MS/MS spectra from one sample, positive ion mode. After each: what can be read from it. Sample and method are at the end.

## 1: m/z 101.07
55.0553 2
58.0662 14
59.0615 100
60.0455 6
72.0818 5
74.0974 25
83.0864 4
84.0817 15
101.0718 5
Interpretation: Unknown. Observed at 7.0 min.

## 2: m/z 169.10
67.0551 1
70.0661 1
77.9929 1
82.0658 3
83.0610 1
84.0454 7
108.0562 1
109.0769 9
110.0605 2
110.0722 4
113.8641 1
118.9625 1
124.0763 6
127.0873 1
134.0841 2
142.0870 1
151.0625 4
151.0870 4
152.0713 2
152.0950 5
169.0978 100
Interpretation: By mass alone: 109.0769 C6H9N2+, 84.0454 C4H6NO+, 70.0661 C4H8N+, 67.0551 C5H7+. Observed at 6.9 min.

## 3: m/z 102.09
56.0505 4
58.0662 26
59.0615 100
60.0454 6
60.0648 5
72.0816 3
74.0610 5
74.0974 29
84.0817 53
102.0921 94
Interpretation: No annotation. Observed at 6.9 min.

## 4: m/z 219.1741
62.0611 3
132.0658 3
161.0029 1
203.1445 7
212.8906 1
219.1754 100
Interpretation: Not annotated. Observed at 7.0 min.

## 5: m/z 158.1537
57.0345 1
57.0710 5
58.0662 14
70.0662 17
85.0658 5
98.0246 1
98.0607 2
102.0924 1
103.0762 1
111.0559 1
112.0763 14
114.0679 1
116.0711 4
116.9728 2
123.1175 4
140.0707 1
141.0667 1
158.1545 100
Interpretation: By mass alone: 102.0924 C5H12NO+, 85.0658 C5H9O+, 70.0662 C4H8N+, 57.0345 C3H5O+. Observed at 6.9 min.

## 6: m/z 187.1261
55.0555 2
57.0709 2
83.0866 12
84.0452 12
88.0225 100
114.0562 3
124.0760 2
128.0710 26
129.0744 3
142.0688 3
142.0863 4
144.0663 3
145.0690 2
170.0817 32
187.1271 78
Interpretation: By mass alone: 83.0866 C6H11+. Observed at 6.9 min.

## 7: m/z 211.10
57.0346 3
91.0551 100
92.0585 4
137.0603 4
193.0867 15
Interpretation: By mass alone: 91.0551 C7H7+. Observed at 7.0 min.

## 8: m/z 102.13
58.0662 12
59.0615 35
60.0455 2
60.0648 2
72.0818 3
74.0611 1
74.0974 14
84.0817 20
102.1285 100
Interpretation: By mass alone: 74.0974 C4H12N+, 72.0818 C4H10N+. Observed at 7.0 min.

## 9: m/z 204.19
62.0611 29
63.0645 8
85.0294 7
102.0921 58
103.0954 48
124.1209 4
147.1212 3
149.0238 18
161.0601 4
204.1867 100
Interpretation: Unassigned. Observed at 7.0 min.

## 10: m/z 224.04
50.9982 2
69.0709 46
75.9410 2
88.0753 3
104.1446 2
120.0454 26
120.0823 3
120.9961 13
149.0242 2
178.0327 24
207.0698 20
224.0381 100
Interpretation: Unassigned. Observed at 7.0 min.

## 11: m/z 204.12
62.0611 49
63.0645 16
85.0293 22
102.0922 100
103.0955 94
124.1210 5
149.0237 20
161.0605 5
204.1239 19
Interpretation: Unknown. Observed at 7.0 min.

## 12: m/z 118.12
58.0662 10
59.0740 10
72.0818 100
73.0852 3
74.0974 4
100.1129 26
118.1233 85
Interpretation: No annotation. Observed at 6.9 min.

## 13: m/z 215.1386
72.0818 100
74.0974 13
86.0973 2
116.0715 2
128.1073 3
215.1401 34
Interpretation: By mass alone: 74.0974 C4H12N+, 72.0818 C4H10N+. Observed at 7.0 min.

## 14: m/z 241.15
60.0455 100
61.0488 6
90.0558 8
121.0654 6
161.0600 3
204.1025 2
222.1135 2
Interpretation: By mass alone: 90.0558 C3H8NO2+. Observed at 6.9 min.

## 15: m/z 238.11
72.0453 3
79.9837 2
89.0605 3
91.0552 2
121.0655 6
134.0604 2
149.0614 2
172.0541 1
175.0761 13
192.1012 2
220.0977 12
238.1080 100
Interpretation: By mass alone: 121.0655 C8H9O+, 91.0552 C7H7+, 89.0605 C4H9O2+, 72.0453 C3H6NO+. Observed at 7.0 min.

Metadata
Organism: Geodermatophilaceae_bacterium
Acquired on: Q Exactive
Preparation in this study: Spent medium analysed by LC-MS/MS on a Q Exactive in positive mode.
Run details: material: spent medium; strain: URHA0031; method: Q Exactive, positive mode, LC-MS/MS; treatment: bacterial isolate incubation in plant exudates
Data set: Avena isolates exudates uptake
Tags: Avena, isolates, exudates, uptake
Repository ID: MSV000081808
